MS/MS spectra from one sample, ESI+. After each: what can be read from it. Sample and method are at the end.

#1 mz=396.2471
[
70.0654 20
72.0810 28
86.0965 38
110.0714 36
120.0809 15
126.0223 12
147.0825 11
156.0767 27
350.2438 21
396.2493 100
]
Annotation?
Likely formula C20H33N3O5 ([M+H]+, ion C20H34N3O5+). Confidence 0.86. Retention time: 180 s.
Chance of each structure for C20H33N3O5 [M+H]+: 0.15 O=C(O)CCCCCCCCCCCCC(=O)NC(Cc1cnc[nH]1)C(=O)O (in silico); 0.03 CCCCCCCCCCOC(=O)CCC(=O)NC(Cc1cnc[nH]1)C(=O)O (in silico); 0.82 other
Peak formulas, by exact mass: m/z 396.2493 C20H34N3O5+ (precursor); m/z 350.2438 C19H32N3O3+ (loss of CH2O2); m/z 156.0767 C6H10N3O2+; m/z 120.0809 C8H10N+; m/z 110.0714 C5H8N3+; m/z 86.0965 C5H12N+; m/z 72.0810 C4H10N+; m/z 70.0654 C4H8N+

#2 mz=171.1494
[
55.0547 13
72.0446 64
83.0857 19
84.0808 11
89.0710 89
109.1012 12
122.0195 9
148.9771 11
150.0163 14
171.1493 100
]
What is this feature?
Tentatively 3-Cyclohexyl-1,1-dimethylurea, CN(C)C(=O)NC1CCCCC1 (C9H18N2O, [M+H]+). Confidence 0.60. Retention time: 181 s.
Chance of each structure for C9H18N2O [M+H]+: 0.60 3-Cyclohexyl-1,1-dimethylurea, CN(C)C(=O)NC1CCCCC1; 0.40 other
Peak formulas, by exact mass: m/z 171.1493 C9H19N2O+ (precursor); m/z 109.1012 C8H13+ (loss of CH6N2O); m/z 89.0710 C3H9N2O+ (loss of C6H10); m/z 84.0808 C5H10N+ (loss of C4H9NO); m/z 83.0857 C6H11+ (loss of C3H8N2O); m/z 72.0446 C3H6NO+ (loss of C6H13N); m/z 55.0547 C4H7+

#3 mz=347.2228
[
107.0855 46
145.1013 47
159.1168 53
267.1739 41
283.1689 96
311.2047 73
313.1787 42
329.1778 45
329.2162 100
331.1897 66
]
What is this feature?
Likely formula C21H30O4 ([M+H]+, ion C21H31O4+). Confidence 0.81. Retention time: 175 s.
Peak formulas, by exact mass: m/z 331.1897 C20H27O4+ (loss of CH4); m/z 313.1787 C20H25O3+ (loss of CH6O); m/z 283.1689 C19H23O2+ (loss of C2H8O2); m/z 267.1739 C19H23O+ (loss of C2H8O3); m/z 159.1168 C12H15+; m/z 145.1013 C11H13+; m/z 107.0855 C8H11+

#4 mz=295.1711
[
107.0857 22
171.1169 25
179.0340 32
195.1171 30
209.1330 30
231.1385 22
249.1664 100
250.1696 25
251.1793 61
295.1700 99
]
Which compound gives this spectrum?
Mass differences fit CH2O2 to 249.1664. Small ions: 171.1169 C13H15+, 107.0857 C8H11+. No formula scored well. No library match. Retention time: 175 s.

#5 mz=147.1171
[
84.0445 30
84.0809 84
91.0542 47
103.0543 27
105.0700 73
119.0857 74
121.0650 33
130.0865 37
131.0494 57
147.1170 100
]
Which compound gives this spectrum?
Mass differences fit C2H4 to 119.0857, C3H6 to 105.0700, C4H8 to 91.0542. Small ions: 119.0857 C9H11+, 105.0700 C8H9+, 103.0543 C8H7+, 91.0542 C7H7+. No formula scored well. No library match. Retention time: 175 s.

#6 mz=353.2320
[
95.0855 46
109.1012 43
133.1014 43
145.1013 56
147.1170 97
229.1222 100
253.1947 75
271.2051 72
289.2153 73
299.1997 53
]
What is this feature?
Likely formula C20H32O5 ([M+H]+, ion C20H33O5+). Confidence 0.96. Retention time: 187 s.
Peak formulas, by exact mass: m/z 299.1997 C20H27O2+ (loss of 3 H2O); m/z 289.2153 C19H29O2+ (loss of CH2O2 + H2O); m/z 271.2051 C19H27O+ (loss of CH6O4); m/z 253.1947 C19H25+; m/z 147.1170 C11H15+; m/z 145.1013 C11H13+; m/z 133.1014 C10H13+; m/z 109.1012 C8H13+; m/z 95.0855 C7H11+

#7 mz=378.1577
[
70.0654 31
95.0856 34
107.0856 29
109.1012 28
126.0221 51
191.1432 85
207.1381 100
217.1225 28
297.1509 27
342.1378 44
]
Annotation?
Ion formula probably C16H28NO7S+. Confidence 0.52. Retention time: 187 s.
Peak formulas, by exact mass: m/z 342.1378 C16H24NO5S+ (loss of 2 H2O); m/z 217.1225 C14H17O2+; m/z 207.1381 C13H19O2+; m/z 191.1432 C13H19O+; m/z 126.0221 C2H8NO3S+; m/z 109.1012 C8H13+; m/z 107.0856 C8H11+; m/z 95.0856 C7H11+; m/z 70.0654 C4H8N+

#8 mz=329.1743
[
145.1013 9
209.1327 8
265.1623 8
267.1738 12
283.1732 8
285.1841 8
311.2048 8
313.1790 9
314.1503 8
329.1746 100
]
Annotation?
Ion formula probably C20H25O4+. This scan alone may not settle the call. Confidence 0.68. Retention time: 176 s.
Peak formulas, by exact mass: m/z 329.1746 C20H25O4+ (precursor); m/z 285.1841 C19H25O2+ (loss of CO2); m/z 267.1738 C19H23O+ (loss of CH2O3); m/z 209.1327 C16H17+; m/z 145.1013 C11H13+

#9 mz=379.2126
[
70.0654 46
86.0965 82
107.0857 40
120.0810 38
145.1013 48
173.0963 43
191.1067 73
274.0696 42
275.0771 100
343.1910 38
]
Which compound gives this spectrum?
Mass differences fit 2 H2O to 343.1910. Small ions: 145.1013 C11H13+, 120.0810 C8H10N+, 107.0857 C8H11+, 86.0965 C5H12N+, 70.0654 C4H8N+. No formula scored well. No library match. Retention time: 179 s.

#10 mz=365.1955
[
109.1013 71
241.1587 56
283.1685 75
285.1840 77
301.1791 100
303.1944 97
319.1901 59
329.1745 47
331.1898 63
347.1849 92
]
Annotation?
Mass differences fit H2O to 347.1849, 2 H2O to 329.1745, CH2O2 to 319.1901, CH2O2 + H2O to 301.1791. Small ions: 109.1013 C8H13+. No formula scored well. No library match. Retention time: 187 s.

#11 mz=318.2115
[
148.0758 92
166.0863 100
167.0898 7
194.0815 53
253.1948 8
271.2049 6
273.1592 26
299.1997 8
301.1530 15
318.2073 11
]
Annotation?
No formula scored well. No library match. Retention time: 180 s.

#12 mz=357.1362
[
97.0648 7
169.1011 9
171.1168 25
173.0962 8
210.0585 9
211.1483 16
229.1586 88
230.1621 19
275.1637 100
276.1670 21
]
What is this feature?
Small ions: 171.1168 C13H15+, 169.1011 C13H13+. No formula scored well. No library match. Retention time: 188 s.

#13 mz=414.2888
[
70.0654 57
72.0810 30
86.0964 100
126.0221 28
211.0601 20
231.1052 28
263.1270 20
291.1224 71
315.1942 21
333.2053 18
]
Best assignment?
Small ions: 86.0964 C5H12N+, 72.0810 C4H10N+, 70.0654 C4H8N+. No formula scored well. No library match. Retention time: 180 s.

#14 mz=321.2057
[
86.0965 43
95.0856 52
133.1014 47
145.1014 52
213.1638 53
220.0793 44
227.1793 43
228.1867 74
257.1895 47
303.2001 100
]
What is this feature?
Mass differences fit CH2O2 + H2O to 257.1895. Small ions: 145.1014 C11H13+, 133.1014 C10H13+, 95.0856 C7H11+, 86.0965 C5H12N+. No formula scored well. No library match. Retention time: 180 s.

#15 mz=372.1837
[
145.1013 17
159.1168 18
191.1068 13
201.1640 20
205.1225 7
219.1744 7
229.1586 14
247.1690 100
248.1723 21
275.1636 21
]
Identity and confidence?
Ion formula probably C18H30NO5S+. Confidence 0.54. Retention time: 188 s.
Peak formulas, by exact mass: m/z 275.1636 C17H23O3+ (loss of CH7NO2S); m/z 247.1690 C16H23O2+; m/z 229.1586 C16H21O+; m/z 219.1744 C15H23O+; m/z 205.1225 C13H17O2+; m/z 201.1640 C15H21+; m/z 191.1068 C12H15O2+; m/z 159.1168 C12H15+; m/z 145.1013 C11H13+

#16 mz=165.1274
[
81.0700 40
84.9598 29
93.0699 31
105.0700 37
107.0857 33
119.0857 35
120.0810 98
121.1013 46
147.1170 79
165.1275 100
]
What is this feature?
Mass differences fit H2O to 147.1170, C2H6O to 119.0857. Small ions: 147.1170 C11H15+, 121.1013 C9H13+, 120.0810 C8H10N+, 119.0857 C9H11+, 107.0857 C8H11+, 105.0700 C8H9+, 93.0699 C7H9+, 81.0700 C6H9+. No formula scored well. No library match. Retention time: 174 s.

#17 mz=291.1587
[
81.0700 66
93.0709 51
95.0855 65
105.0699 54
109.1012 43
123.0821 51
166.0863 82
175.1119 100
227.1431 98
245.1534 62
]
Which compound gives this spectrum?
Mass differences fit CH2O2 to 245.1534, CH2O2 + H2O to 227.1431. Small ions: 109.1012 C8H13+, 105.0699 C8H9+, 95.0855 C7H11+, 93.0709 C7H9+, 81.0700 C6H9+. No formula scored well. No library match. Retention time: 182 s.

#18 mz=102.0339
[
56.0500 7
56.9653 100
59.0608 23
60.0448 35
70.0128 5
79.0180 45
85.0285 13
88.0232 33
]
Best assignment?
No formula scored well. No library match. Retention time: 177 s.

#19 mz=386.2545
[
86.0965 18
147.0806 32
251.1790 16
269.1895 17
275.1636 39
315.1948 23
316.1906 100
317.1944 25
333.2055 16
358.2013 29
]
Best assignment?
Ion formula probably C20H36NO6+. Confidence 0.68. Retention time: 177 s.
Peak formulas, by exact mass: m/z 333.2055 C20H29O4+ (loss of 2 H2O + NH3); m/z 316.1906 C19H26NO3+ (loss of CH10O3); m/z 315.1948 C20H27O3+ (loss of H9NO3); m/z 275.1636 C17H23O3+; m/z 269.1895 C19H25O+; m/z 251.1790 C19H23+; m/z 147.0806 C10H11O+

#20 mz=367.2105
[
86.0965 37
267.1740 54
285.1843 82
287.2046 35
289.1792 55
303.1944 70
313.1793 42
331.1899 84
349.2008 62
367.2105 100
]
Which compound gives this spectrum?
Mass differences fit H2O to 349.2008, 2 H2O to 331.1899, 3 H2O to 313.1793, CH2O2 + H2O to 303.1944. Small ions: 86.0965 C5H12N+. No formula scored well. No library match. Retention time: 176 s.

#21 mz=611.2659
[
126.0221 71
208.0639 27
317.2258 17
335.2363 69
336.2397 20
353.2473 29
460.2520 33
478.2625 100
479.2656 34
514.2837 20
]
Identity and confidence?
Likely formula C26H43NO10S2 ([M+NH4]+, ion C26H47N2O10S2+). Likely class: Steroids and steroid derivatives. This scan alone may not settle the call. Confidence 0.89. Retention time: 183 s.
Chance of each structure for C26H43NO10S2 [M+NH4]+: 0.09 Taurocholenate sulfate, CC(C=CC(=O)NCCS(=O)(=O)O)C1CCC2C3C(O)CC4CC(OS(=O)(=O)O)CCC4(C)C3CC(O)C12C; 0.06 CC(CCC(=O)NCCS(=O)(=O)O)C1CCC2C3C(OS(=O)(=O)O)CC4CC(=O)CCC4(C)C3CC(O)C12C (in silico); 0.04 CC(CCC(=O)NCCS(=O)(=O)O)C1CCC2C3C(O)CC4CC(=O)CCC4(C)C3CC(OS(=O)(=O)O)C12C (in silico); 0.81 other
Peak formulas, by exact mass: m/z 514.2837 C26H44NO7S+ (loss of H3NO3S); m/z 208.0639 C7H14NO4S+; m/z 126.0221 C2H8NO3S+

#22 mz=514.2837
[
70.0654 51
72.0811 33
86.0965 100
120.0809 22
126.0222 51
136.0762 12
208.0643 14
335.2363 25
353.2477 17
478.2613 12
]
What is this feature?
Ion formula probably C26H44NO7S+. Likely class: Steroids and steroid derivatives. This scan alone may not settle the call. Confidence 0.80. Retention time: 178 s.
Chance of each structure for C26H43NO7S [M+H]+: 0.15 7-oxo-taurodeoxycholate, CC(CCC(=O)NCCS(=O)(=O)O)C1CCC2C3C(=O)CC4CC(O)CCC4(C)C3CC(O)C12C; 0.85 other
Peak formulas, by exact mass: m/z 478.2613 C26H40NO5S+ (loss of 2 H2O); m/z 353.2477 C24H33O2+; m/z 335.2363 C24H31O+; m/z 208.0643 C7H14NO4S+; m/z 136.0762 C8H10NO+; m/z 126.0222 C2H8NO3S+; m/z 120.0809 C8H10N+; m/z 86.0965 C5H12N+; m/z 72.0811 C4H10N+; m/z 70.0654 C4H8N+

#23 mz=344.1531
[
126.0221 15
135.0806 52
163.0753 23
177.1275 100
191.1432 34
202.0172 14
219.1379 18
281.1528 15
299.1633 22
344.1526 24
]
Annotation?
Likely formula C16H25NO5S ([M+H]+, ion C16H26NO5S+). This scan alone may not settle the call. Confidence 0.76. Retention time: 188 s.
Peak formulas, by exact mass: m/z 344.1526 C16H26NO5S+ (precursor); m/z 219.1379 C14H19O2+; m/z 202.0172 C7H8NO4S+; m/z 191.1432 C13H19O+; m/z 177.1275 C12H17O+; m/z 163.0753 C10H11O2+; m/z 135.0806 C9H11O+; m/z 126.0221 C2H8NO3S+

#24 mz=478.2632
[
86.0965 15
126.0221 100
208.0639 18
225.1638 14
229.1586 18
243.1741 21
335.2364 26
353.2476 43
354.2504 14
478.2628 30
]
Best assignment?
Likely formula C26H43NO7S ([M+H-2H2O]+, ion C26H40NO5S+). Likely class: Steroids and steroid derivatives. Confidence 0.73. Retention time: 182 s.
Chance of each structure: 0.07 CC(CCC(=O)NCCS(=O)(=O)O)C1CCC2C3C=CC4CC(=O)CCC4(C)C3CC(O)C12C as [M+H-H2O]+ (in silico); 0.04 CC(CCC(=O)NCCS(=O)(=O)O)C1CCC2=C3CCC4CC(=O)CCC4(C)C3C=CC21C as [M+H]+ (in silico); 0.89 other
Peak formulas, by exact mass: m/z 478.2628 C26H40NO5S+ (precursor); m/z 353.2476 C24H33O2+; m/z 335.2364 C24H31O+; m/z 243.1741 C17H23O+; m/z 229.1586 C16H21O+; m/z 225.1638 C17H21+; m/z 208.0639 C7H14NO4S+; m/z 126.0221 C2H8NO3S+; m/z 86.0965 C5H12N+

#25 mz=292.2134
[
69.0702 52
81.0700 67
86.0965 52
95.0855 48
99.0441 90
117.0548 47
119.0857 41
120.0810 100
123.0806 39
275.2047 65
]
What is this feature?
Small ions: 117.0548 C5H9O3+, 86.0965 C5H12N+, 81.0700 C6H9+, 69.0702 C5H9+. Formula candidates: C14H30NO5+ 0.18. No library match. Retention time: 175 s.

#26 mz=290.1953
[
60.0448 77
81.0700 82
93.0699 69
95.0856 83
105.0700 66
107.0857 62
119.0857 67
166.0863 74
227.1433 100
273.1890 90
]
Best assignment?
Ion formula probably C14H28NO5+. This scan alone may not settle the call. Confidence 0.83. Retention time: 184 s.
Peak formulas, by exact mass: m/z 119.0857 C9H11+; m/z 107.0857 C8H11+; m/z 105.0700 C8H9+; m/z 95.0856 C7H11+; m/z 93.0699 C7H9+; m/z 81.0700 C6H9+

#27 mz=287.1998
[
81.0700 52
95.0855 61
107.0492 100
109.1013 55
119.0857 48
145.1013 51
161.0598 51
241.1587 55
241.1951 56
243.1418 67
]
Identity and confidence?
Mass differences fit CH2O2 to 241.1951, C2H6O to 241.1587. Small ions: 145.1013 C11H13+, 119.0857 C9H11+, 109.1013 C8H13+, 95.0855 C7H11+, 81.0700 C6H9+. No formula scored well. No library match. Retention time: 181 s.

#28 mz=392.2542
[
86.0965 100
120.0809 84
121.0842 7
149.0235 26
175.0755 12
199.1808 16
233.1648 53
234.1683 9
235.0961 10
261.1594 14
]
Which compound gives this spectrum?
Tentatively Leu-Phe-Ile, CCC(C)C(NC(=O)C(Cc1ccccc1)NC(=O)C(N)CC(C)C)C(=O)O or a related isomer (C21H33N3O4, [M+H]+). Confidence 0.53. Retention time: 179 s.
Chance of each structure for C21H33N3O4 [M+H]+: 0.09 Ile-Phe-Ile, CCC(C)C(N)C(=O)NC(Cc1ccccc1)C(=O)NC(C(=O)O)C(C)CC; 0.07 Leu-Phe-Ile, CCC(C)C(NC(=O)C(Cc1ccccc1)NC(=O)C(N)CC(C)C)C(=O)O; 0.05 Leu-Phe-Leu, CC(C)CC(N)C(=O)NC(Cc1ccccc1)C(=O)NC(CC(C)C)C(=O)O; 0.03 Ile-Phe-Leu, CCC(C)C(N)C(=O)NC(Cc1ccccc1)C(=O)NC(CC(C)C)C(=O)O; 0.76 other
Peak formulas, by exact mass: m/z 261.1594 C15H21N2O2+; m/z 235.0961 C13H15O4+; m/z 233.1648 C14H21N2O+; m/z 199.1808 C11H23N2O+; m/z 175.0755 C11H11O2+; m/z 149.0235 C8H5O3+; m/z 120.0809 C8H10N+; m/z 86.0965 C5H12N+

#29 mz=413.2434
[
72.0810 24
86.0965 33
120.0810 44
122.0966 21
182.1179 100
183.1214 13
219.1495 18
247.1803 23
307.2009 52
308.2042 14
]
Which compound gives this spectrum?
Ion formula probably C24H33N2O4+. This scan alone may not settle the call. Confidence 0.71. Retention time: 175 s.
Peak formulas, by exact mass: m/z 307.2009 C17H27N2O3+; m/z 247.1803 C15H23N2O+; m/z 219.1495 C13H19N2O+; m/z 182.1179 C10H16NO2+; m/z 122.0966 C8H12N+; m/z 120.0810 C8H10N+; m/z 86.0965 C5H12N+; m/z 72.0810 C4H10N+

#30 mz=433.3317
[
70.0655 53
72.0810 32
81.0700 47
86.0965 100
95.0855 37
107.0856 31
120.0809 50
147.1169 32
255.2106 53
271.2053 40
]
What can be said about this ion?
Small ions: 147.1169 C11H15+, 120.0809 C8H10N+, 107.0856 C8H11+, 95.0855 C7H11+, 86.0965 C5H12N+, 81.0700 C6H9+, 72.0810 C4H10N+, 70.0655 C4H8N+. No formula scored well. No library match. Retention time: 181 s.

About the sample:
Organism or sample type: Mus musculus
Acquired on: Q-Exactive
Preparation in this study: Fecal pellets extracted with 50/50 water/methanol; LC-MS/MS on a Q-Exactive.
Sample metadata: latitude and longitude as deposited: 32.84 N, 117.26 W; genotype: LDLR knockout; medium: high-fat diet; material: feces; dose: 8 weeks; setting: In chamber; treatment: intermittent hypoxia (IHH); extract: 50/50 water/methanol; cage: 2; time: collection 15
Data set: Mouse Fecal Metabolites
MassIVE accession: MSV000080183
